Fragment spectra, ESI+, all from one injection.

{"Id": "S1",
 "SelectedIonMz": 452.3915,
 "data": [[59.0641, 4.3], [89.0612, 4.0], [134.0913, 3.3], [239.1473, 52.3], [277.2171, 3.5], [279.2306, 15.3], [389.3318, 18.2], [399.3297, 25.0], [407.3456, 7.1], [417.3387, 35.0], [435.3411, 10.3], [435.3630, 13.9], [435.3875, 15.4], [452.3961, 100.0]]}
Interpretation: Best ion formula, uncertain: C24H54NO6+. A better scan would help confirm this. It comes off at 109 s.

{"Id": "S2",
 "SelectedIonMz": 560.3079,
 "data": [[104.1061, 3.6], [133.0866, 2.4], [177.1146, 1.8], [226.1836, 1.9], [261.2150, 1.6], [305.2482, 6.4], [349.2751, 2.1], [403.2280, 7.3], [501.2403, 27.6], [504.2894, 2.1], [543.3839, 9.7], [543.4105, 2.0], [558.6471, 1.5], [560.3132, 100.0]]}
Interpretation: Tentatively the lipid LPC 18:1 (C26H52NO7P, [M+K]+). A better scan would help confirm this. Estimated probability 0.64. It comes off at 110 s.
Annotated peaks: 560.3132: precursor; 504.2894: C23H48KNO6P+ (C3H4O lost); 501.2403: C23H43KO7P+ (C3H9N lost); 349.2751: C22H37O3+; 305.2482: C20H33O2+

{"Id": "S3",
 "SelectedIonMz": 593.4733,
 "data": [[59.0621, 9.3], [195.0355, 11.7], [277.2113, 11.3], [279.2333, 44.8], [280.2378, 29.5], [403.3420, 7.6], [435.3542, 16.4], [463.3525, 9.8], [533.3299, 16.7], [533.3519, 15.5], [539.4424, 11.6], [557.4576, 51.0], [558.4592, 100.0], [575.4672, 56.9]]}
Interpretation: Best ion formula, uncertain: C36H65O6+. A better scan would help confirm this. It comes off at 110 s.

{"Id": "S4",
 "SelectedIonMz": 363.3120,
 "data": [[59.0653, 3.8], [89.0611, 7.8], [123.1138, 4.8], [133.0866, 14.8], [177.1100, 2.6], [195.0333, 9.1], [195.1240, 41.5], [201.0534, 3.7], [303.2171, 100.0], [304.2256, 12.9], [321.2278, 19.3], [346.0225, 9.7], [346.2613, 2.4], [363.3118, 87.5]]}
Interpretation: Likely formula C20H42O5 ([M+H]+, ion C20H43O5+). It comes off at 115 s.

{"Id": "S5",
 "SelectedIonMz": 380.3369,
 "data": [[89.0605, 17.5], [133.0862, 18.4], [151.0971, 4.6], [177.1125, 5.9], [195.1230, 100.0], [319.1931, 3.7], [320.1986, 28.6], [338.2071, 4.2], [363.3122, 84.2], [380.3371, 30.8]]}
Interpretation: Likely 3,6,9,12-Tetraoxatetracosan-1-ol, CCCCCCCCCCCCOCCOCCOCCOCCO or a close isomer (C20H42O5, [M+NH4]+). Class: Organooxygen compounds. Estimated probability 0.78. It comes off at 115 s.
Possible structures for C20H42O5 [M+NH4]+ (probability): 0.78 3,6,9,12-Tetraoxatetracosan-1-ol, CCCCCCCCCCCCOCCOCCOCCOCCO; 0.04 2-[2-[2-[2-(3-methylundecoxy)ethoxy]ethoxy]ethoxy]ethanol, CCCCCCCCC(C)CCOCCOCCOCCOCCO; 0.18 none of these
Annotated peaks: 380.3371: precursor; 363.3122: C20H43O5+ (NH3 lost); 195.1230: C8H19O5+; 151.0971: C6H15O4+

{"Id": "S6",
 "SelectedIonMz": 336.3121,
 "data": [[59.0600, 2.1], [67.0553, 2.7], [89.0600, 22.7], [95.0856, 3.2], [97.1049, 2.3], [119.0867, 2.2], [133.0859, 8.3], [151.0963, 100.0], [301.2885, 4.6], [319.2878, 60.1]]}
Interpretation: Likely Triethylene Glycol Monododecyl Ether, CCCCCCCCCCCCOCCOCCOCCO or a close isomer (C18H38O4, [M+NH4]+). Class: Organooxygen compounds. Estimated probability 0.79. It comes off at 117 s.
Possible structures for C18H38O4 [M+NH4]+ (probability): 0.79 Triethylene Glycol Monododecyl Ether, CCCCCCCCCCCCOCCOCCOCCO; 0.03 2-[2-[2-(10-methylundecoxy)ethoxy]ethoxy]ethanol, CC(C)CCCCCCCCCOCCOCCOCCO; 0.18 none of these
Annotated peaks: 151.0963: C6H15O4+

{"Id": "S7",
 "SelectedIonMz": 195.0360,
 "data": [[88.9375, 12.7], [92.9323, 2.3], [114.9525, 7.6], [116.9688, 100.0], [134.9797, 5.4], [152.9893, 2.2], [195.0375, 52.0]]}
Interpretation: Reads as inorganic or metal-containing ion. Estimated probability 0.80. It comes off at 119 s.

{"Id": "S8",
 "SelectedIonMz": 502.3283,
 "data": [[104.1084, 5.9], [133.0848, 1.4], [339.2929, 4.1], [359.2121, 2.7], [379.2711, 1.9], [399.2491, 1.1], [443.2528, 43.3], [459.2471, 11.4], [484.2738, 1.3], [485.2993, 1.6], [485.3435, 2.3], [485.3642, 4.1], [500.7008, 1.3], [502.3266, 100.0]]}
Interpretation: Formula candidates: C28H44N3O5+ (score 0.17, explains 48%). It comes off at 120 s.

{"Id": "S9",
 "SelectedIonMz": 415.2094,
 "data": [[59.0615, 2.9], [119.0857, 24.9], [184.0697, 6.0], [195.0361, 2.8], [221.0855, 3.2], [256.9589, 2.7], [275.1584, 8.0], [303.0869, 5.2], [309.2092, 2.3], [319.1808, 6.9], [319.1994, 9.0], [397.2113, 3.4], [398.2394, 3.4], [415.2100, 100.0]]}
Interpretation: Best ion formula, uncertain: C22H32NaO6+. It comes off at 122 s.

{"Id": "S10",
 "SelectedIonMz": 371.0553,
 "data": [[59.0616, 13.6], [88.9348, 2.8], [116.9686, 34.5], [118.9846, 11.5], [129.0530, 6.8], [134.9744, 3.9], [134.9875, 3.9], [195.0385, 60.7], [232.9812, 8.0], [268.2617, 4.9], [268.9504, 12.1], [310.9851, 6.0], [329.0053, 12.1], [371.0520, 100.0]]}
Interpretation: Reads as metal adduct ion. Estimated probability 0.78. It comes off at 125 s.

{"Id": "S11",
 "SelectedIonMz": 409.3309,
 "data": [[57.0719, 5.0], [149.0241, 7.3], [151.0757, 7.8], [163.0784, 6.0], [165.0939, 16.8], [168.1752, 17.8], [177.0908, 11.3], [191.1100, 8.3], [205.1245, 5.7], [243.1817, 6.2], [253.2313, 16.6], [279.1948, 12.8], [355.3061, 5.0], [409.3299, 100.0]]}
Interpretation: Best ion formula, uncertain: C25H45O4+. A better scan would help confirm this. It comes off at 125 s.

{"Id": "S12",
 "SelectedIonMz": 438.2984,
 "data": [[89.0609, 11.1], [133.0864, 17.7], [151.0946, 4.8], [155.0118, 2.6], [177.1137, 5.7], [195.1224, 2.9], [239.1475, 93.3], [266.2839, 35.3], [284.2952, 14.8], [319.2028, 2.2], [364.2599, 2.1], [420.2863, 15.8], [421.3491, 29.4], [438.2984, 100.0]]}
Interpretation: The ion is C21H45NO6P+. A better scan would help confirm this. It comes off at 125 s.

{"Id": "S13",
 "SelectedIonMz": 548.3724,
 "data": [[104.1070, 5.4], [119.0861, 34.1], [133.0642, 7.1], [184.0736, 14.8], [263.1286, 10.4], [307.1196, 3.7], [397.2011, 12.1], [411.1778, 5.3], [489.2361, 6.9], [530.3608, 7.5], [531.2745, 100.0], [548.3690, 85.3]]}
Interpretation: The ion is C28H55NO7P+. It comes off at 126 s.

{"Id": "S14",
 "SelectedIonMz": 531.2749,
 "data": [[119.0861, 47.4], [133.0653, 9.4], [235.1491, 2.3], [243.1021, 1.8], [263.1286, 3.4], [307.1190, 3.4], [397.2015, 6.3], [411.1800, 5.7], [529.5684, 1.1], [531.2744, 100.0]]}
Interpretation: Formula candidates: C33H39O6+ (score 0.57, explains 85%). Under C33H39O6+: main product ions: 411.1800 C24H27O6+, 397.2015 C24H29O5+, 307.1190 C16H19O6+, 263.1286 C15H19O4+, 235.1491 C18H19+, 133.0653 C9H9O+, 119.0861 C9H11+. It comes off at 128 s.

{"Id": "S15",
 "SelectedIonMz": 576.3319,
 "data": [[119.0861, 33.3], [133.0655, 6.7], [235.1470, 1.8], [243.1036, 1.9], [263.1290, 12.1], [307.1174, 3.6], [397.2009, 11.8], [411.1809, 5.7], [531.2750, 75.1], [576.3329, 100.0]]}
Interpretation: Mass differences fit C2H7N to 531.2750. Fragments with one fitting formula: 119.0861 C9H11+. Formula candidates: C35H46NO6+ (score 0.30, explains 96%); C28H51NO9P+ (score 0.08, explains 100%). It comes off at 130 s.

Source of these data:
Species: Homo sapiens
Sample metadata: material: fasted plasma; clinical group: bipolar disorder (type I); method: positive mode QTOF
Data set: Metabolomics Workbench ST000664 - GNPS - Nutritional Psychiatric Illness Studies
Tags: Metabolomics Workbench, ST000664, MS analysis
